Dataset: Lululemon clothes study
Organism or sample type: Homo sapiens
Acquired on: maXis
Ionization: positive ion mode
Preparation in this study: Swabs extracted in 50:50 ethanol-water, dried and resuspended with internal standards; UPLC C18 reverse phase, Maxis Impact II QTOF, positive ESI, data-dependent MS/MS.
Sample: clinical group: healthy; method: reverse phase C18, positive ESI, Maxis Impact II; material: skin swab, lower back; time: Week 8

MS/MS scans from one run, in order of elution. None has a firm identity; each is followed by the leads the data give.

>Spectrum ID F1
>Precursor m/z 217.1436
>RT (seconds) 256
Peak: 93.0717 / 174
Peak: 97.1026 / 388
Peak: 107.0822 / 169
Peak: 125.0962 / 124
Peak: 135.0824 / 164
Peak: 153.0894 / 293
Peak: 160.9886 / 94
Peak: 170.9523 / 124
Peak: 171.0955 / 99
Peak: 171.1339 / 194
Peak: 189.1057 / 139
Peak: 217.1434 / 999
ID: Composition C11H21O4+; not identified further. This scan alone may not settle the call.

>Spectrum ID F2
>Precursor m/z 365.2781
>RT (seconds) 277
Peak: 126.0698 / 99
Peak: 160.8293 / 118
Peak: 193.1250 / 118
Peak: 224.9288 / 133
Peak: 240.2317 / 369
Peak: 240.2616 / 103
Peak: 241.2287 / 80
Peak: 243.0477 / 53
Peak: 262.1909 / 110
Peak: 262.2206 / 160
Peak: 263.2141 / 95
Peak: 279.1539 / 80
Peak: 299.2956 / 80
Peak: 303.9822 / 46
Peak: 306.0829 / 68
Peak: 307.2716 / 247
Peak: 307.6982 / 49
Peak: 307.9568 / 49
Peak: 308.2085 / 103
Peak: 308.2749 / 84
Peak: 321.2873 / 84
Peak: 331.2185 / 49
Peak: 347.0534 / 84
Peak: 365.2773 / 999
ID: Likely Lauramidopropyl betaine, CCCCCCCCCCCC(=O)NCCC[N+](C)(C)CC(=O)[O-] or a close isomer (C19H38N2O3, [M+Na]+).

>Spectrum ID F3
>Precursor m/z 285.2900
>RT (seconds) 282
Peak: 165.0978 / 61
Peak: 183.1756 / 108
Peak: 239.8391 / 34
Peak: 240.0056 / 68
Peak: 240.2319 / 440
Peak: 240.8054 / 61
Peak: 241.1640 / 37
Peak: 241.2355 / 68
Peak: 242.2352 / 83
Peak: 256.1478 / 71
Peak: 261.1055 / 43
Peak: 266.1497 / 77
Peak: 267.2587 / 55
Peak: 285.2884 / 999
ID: Ion C17H37N2O+, likely [M+H]+ of C17H36N2O; structure open. This scan alone may not settle the call.
Chance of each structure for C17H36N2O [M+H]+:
- N-[2-(dimethylamino)ethyl]tridecanamide, CCCCCCCCCCCCC(=O)NCCN(C)C 6%
- N-[3-(Dimethylamino)propyl]dodecanamide, CCCCCCCCCCCC(=O)NCCCN(C)C 4%
- N-[3-(ethylamino)propyl]dodecanamide, CCCCCCCCCCCC(=O)NCCCNCC 4%
- not listed 86%
Annotated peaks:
- m/z 183.1756 C12H23O+
- m/z 240.2319 C15H30NO+
- m/z 285.2884 C17H37N2O+ precursor

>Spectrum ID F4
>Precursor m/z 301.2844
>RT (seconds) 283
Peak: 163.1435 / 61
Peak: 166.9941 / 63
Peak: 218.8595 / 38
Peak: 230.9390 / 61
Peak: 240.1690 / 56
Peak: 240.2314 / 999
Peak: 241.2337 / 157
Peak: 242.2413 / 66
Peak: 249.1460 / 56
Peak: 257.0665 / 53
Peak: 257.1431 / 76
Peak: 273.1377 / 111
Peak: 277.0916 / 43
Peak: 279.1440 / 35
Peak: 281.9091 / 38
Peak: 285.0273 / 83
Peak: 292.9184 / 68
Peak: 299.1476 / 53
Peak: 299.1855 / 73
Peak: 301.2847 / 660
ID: Ion C17H37N2O2+, likely [M+H]+ of C17H36N2O2; structure open. This scan alone may not settle the call.
Chance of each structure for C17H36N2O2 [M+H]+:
- lauramidopropyl dimethylamine oxide, CCCCCCCCCCCC(=O)NCCC[N+](C)(C)[O-] 45%
- not listed 55%
Annotated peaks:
- m/z 163.1435 C7H19N2O2+
- m/z 240.2314 C15H30NO+
- m/z 301.2847 C17H37N2O2+ precursor

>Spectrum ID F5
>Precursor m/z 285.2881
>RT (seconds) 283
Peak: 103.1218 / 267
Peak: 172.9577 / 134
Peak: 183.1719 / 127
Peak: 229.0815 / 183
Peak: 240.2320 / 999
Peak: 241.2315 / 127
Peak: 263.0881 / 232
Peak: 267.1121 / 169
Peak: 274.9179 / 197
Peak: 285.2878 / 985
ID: Ion C17H37N2O+, likely [M+H]+ of C17H36N2O; structure open. This scan alone may not settle the call.
Chance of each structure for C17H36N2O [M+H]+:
- N-[2-(dimethylamino)ethyl]tridecanamide, CCCCCCCCCCCCC(=O)NCCN(C)C 6%
- N-[3-(Dimethylamino)propyl]dodecanamide, CCCCCCCCCCCC(=O)NCCCN(C)C 4%
- N-[3-(ethylamino)propyl]dodecanamide, CCCCCCCCCCCC(=O)NCCCNCC 4%
- not listed 86%
Annotated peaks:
- m/z 103.1218 C5H15N2+
- m/z 240.2320 C15H30NO+
- m/z 285.2878 C17H37N2O+ precursor

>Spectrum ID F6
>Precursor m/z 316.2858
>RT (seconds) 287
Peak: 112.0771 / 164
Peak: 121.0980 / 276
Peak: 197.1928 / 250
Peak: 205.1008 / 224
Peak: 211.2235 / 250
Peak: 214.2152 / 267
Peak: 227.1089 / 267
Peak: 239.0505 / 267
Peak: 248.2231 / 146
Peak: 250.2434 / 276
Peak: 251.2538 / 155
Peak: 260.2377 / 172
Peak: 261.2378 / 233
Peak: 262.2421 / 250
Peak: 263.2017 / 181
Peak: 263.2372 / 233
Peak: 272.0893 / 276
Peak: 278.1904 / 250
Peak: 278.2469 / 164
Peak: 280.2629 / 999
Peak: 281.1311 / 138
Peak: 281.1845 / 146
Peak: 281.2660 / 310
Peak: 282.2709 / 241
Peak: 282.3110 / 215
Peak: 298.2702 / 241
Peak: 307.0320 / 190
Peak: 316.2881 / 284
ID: Best ion formula, uncertain: C18H38NO3+. Much of the strong signal is not assigned to this ion.

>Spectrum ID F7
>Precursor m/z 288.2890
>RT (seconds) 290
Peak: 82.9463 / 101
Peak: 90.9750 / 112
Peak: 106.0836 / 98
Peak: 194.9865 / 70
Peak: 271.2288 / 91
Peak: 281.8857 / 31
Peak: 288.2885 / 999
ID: Best ion formula, uncertain: C17H38NO2+. This scan alone may not settle the call.

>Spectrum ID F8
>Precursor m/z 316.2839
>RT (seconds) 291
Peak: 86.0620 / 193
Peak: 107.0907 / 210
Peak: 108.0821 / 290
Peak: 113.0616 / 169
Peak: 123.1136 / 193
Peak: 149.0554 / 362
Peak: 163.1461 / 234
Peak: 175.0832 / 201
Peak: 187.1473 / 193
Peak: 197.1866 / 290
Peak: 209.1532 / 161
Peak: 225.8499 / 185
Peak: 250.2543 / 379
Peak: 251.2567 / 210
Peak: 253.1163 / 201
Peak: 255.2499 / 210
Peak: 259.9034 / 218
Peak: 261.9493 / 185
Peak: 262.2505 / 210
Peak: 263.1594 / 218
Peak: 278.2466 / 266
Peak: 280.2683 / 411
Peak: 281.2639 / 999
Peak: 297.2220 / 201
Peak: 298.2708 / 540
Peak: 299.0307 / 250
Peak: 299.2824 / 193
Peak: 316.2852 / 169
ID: Best ion formula, uncertain: C18H38NO3+. This scan alone may not settle the call. Much of the strong signal is not assigned to this ion.

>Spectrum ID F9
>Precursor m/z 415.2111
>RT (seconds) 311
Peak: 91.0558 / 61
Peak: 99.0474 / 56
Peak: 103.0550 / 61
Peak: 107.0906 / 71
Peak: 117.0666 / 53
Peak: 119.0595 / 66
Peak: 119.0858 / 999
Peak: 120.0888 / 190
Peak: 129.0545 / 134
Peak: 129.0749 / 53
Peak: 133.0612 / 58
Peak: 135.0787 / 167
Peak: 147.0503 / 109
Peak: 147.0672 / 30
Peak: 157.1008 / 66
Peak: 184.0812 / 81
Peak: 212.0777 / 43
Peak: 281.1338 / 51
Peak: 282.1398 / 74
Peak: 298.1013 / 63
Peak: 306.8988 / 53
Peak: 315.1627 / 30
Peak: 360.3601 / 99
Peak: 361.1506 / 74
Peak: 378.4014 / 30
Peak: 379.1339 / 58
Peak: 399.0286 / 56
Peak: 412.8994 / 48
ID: Ion C24H31O6+, likely [M+H]+ of C24H30O6; structure open.
Annotated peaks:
- m/z 91.0558 C7H7+
- m/z 103.0550 C8H7+
- m/z 119.0858 C9H11+
- m/z 129.0545 C6H9O3+
- m/z 135.0787 C9H11O+
- m/z 157.1008 C12H13+
- m/z 281.1338 C22H17+

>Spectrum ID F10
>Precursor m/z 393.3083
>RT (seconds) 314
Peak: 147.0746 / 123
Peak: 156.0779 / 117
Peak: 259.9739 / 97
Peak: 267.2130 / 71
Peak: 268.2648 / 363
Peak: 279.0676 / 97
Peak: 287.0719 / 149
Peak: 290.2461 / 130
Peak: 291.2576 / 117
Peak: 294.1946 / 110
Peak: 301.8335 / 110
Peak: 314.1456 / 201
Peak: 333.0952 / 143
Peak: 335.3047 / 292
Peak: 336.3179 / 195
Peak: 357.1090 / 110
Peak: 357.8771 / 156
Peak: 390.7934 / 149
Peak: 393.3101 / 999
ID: Likely Myristamidopropyl betaine, CCCCCCCCCCCCCC(=O)NCCC[N+](C)(C)CC(=O)[O-] or a close isomer (C21H42N2O3, [M+Na]+).

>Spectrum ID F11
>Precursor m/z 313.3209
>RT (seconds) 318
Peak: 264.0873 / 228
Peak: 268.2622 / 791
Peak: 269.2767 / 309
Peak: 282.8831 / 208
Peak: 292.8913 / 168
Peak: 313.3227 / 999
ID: Ion C19H41N2O+, likely [M+H]+ of C19H40N2O; structure open.

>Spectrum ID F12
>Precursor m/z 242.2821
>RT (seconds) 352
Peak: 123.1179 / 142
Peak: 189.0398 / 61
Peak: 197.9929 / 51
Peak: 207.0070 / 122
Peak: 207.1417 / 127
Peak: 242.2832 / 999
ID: Best ion formula, uncertain: C16H36N+.

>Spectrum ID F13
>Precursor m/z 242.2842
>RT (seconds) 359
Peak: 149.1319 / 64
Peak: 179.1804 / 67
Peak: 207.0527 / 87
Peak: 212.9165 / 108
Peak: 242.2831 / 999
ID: Best ion formula, uncertain: C16H36N+.

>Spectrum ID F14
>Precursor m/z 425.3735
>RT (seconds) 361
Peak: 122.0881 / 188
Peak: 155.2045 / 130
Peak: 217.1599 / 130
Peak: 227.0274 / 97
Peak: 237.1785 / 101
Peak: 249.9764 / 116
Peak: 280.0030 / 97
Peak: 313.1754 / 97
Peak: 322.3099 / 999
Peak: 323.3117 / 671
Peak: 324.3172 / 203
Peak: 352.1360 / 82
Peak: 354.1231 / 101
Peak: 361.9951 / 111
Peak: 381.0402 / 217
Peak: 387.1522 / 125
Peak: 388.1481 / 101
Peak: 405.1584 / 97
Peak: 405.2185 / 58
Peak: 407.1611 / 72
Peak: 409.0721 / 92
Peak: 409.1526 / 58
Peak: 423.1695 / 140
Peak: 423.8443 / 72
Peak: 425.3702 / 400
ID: Best ion formula, uncertain: C25H49N2O3+. Much of the strong signal is not assigned to this ion.

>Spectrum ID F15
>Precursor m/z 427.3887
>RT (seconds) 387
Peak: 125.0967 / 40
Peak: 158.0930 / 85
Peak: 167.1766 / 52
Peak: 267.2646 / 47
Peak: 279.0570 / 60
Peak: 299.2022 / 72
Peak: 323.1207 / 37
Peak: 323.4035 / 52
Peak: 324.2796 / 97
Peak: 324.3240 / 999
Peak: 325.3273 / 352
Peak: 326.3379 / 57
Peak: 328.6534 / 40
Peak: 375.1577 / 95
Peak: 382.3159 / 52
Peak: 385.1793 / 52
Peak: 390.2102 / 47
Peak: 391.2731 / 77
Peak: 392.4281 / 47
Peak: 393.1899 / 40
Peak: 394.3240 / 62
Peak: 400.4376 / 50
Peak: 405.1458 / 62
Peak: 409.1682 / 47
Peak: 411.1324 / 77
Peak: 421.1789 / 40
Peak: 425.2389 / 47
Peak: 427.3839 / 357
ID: Best ion formula, uncertain: C25H51N2O3+.
Chance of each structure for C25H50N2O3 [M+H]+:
- carboxymethyl-dimethyl-[3-(octadecanoylamino)propyl]azanium, CCCCCCCCCCCCCCCCCC(=O)NCCC[N+](C)(C)CC(=O)[O-] 43%
- not listed 57%
Annotated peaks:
- m/z 125.0967 C8H13O+
- m/z 324.3240 C21H42NO+

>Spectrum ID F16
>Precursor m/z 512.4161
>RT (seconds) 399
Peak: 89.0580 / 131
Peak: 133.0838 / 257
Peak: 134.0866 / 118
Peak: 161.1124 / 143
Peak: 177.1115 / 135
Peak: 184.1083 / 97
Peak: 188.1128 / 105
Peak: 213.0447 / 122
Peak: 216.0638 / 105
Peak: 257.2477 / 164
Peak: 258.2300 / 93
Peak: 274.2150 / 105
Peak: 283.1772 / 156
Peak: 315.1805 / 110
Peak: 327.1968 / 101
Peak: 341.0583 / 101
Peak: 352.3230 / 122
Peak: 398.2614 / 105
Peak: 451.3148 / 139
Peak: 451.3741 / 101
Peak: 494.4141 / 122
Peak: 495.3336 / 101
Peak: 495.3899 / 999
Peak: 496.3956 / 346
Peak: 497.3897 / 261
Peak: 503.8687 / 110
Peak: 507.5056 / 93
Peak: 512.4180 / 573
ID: Best ion formula, uncertain: C26H58NO8+. This scan alone may not settle the call.

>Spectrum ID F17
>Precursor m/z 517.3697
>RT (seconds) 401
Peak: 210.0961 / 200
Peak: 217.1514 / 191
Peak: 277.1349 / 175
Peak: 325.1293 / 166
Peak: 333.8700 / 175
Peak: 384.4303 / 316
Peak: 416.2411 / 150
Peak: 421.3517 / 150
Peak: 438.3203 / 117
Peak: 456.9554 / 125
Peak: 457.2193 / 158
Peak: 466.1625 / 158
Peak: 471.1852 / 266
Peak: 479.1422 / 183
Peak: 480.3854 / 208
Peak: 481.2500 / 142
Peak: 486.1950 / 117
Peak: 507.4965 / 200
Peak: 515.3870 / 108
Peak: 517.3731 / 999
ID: Best ion formula, uncertain: C26H54NaO8+. This ion alone may not settle the call. Much of the strong signal is not assigned to this ion.

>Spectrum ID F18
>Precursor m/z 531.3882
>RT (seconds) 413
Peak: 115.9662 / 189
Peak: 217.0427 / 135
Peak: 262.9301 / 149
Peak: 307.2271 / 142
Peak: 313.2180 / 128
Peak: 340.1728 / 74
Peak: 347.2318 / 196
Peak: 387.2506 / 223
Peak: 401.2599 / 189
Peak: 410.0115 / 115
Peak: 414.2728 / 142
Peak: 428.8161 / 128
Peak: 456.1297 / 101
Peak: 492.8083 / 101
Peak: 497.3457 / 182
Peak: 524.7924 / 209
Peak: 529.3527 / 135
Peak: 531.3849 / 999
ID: Best ion formula, uncertain: C27H56NaO8+. This ion alone may not settle the call. Much of the strong signal is not assigned to this ion.

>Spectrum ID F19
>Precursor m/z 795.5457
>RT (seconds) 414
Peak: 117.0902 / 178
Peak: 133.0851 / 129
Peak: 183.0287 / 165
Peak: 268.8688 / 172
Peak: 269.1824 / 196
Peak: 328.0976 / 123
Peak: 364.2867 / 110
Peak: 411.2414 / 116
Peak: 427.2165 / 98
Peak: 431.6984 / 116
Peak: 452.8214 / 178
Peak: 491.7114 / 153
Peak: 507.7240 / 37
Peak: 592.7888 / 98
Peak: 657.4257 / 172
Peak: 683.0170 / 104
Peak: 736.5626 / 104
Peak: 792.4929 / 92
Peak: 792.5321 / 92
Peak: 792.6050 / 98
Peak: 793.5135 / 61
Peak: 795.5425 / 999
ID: Best ion formula, uncertain: C39H80NaO14+. This scan alone may not settle the call.
